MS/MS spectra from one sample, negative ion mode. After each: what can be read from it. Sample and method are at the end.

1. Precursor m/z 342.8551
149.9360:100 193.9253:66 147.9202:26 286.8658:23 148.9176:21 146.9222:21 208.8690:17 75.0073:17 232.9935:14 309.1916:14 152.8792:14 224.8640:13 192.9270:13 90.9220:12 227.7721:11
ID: Likely inorganic or metal-containing ion. It comes off at 467 s. Energy setting: 21.5.

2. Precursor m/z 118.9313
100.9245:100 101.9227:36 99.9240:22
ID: Likely inorganic or metal-containing ion. The spectrum may be mixed. It comes off at 468 s. Energy setting: 21.5.

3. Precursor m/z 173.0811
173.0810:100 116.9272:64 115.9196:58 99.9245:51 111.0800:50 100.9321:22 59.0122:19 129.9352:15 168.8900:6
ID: Likely inorganic or metal-containing ion. It comes off at 466 s. Energy setting: 21.5.

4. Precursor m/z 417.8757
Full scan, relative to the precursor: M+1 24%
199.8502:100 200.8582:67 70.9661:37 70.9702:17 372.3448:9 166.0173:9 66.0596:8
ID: Likely inorganic or metal-containing ion. A better scan would help confirm this. It comes off at 466 s. Energy setting: 21.5.

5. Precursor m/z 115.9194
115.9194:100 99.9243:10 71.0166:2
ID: Likely inorganic or metal-containing ion. It comes off at 468 s. Energy setting: 21.5.

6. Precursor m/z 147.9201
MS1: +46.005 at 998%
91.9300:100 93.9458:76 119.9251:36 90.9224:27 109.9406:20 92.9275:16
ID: Likely inorganic or metal-containing ion. It comes off at 465 s. Energy setting: 21.5.

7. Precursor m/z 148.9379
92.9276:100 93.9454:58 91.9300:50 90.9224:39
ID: Likely inorganic or metal-containing ion. The spectrum may be mixed. It comes off at 466 s. Energy setting: 21.5.

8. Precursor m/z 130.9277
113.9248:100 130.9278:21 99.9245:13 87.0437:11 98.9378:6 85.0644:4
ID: Likely inorganic or metal-containing ion. It comes off at 467 s. Energy setting: 21.5.

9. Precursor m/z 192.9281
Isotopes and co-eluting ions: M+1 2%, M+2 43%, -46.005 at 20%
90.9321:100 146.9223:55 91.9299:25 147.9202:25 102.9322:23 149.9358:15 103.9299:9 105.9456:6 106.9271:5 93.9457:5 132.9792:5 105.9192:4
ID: Likely inorganic or metal-containing ion. It comes off at 467 s. Energy setting: 21.5.

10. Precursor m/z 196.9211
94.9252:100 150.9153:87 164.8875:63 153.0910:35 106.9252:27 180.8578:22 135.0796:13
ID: Likely inorganic or metal-containing ion. It comes off at 464 s. Energy setting: 21.5.

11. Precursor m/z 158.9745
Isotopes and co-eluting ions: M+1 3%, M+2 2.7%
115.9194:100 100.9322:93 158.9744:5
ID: Likely inorganic or metal-containing ion. It comes off at 468 s. Energy setting: 21.5.

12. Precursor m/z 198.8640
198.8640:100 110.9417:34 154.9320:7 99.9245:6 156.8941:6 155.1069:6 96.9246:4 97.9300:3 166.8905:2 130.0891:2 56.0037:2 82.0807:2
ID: Likely inorganic or metal-containing ion. The spectrum may be mixed. It comes off at 468 s. Energy setting: 21.5.

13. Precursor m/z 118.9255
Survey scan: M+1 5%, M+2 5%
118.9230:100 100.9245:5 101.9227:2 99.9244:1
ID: Likely inorganic or metal-containing ion. It comes off at 464 s. Energy setting: 21.5.

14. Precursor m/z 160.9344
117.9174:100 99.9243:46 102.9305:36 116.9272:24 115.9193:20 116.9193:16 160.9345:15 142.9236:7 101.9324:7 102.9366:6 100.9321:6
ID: Likely inorganic or metal-containing ion. The spectrum may be mixed. It comes off at 464 s. Energy setting: 21.5.

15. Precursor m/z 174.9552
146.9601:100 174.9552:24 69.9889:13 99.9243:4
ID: Likely inorganic or metal-containing ion. It comes off at 467 s. Energy setting: 21.5.

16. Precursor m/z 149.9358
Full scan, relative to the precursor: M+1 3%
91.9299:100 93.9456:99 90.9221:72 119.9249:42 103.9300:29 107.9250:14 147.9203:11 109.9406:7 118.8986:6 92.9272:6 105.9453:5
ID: Likely inorganic or metal-containing ion. It comes off at 467 s. Energy setting: 21.5.

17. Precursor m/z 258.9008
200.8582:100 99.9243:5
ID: Likely inorganic or metal-containing ion. A better scan would help confirm this. It comes off at 465 s. Energy setting: 21.5.

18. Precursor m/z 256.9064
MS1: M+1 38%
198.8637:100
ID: Likely inorganic or metal-containing ion. A better scan would help confirm this. It comes off at 467 s. Energy setting: 21.5.

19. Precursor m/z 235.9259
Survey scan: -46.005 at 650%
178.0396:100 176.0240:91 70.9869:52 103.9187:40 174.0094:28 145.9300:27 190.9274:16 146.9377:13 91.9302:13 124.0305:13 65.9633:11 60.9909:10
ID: Likely inorganic or metal-containing ion. A better scan would help confirm this. It comes off at 464 s. Energy setting: 21.5.

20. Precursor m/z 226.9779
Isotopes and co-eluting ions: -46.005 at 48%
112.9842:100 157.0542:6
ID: Likely inorganic or metal-containing ion. A better scan would help confirm this. It comes off at 466 s. Energy setting: 21.5.

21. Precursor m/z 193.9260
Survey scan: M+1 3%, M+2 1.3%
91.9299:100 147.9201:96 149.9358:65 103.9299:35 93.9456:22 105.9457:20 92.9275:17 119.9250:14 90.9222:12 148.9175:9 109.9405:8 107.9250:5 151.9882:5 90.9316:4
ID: Likely inorganic or metal-containing ion. It comes off at 467 s. Energy setting: 21.5.

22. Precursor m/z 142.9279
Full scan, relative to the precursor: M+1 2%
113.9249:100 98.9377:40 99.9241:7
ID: Likely inorganic or metal-containing ion. It comes off at 467 s. Energy setting: 21.5.

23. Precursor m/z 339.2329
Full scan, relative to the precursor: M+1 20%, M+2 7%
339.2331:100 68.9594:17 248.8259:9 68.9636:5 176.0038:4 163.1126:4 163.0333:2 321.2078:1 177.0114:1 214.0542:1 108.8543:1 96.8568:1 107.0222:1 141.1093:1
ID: Ion formula C23H31O2-; adduct and structure open. A better scan would help confirm this. It comes off at 465 s. Energy setting: 21.5.

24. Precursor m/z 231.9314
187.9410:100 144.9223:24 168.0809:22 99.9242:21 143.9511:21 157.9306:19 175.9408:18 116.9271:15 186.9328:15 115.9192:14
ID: Likely inorganic or metal-containing ion. The spectrum may be mixed. It comes off at 466 s. Energy setting: 21.5.

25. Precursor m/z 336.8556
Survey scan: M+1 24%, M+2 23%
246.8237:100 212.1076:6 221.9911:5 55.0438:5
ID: Likely inorganic or metal-containing ion. A better scan would help confirm this. It comes off at 468 s. Energy setting: 21.5.

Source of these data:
Source: Solanum lycopersicum
Acquired on: Thermo Q Exactive Plus Orbitrap
Study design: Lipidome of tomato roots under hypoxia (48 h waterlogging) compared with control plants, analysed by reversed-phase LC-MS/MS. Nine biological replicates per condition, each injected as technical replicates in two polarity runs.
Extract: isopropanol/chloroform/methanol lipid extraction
Treatment: control (no waterlogging)
Method: C30 reversed phase, negative mode
Material: roots
Strain: Moneymaker
Dataset: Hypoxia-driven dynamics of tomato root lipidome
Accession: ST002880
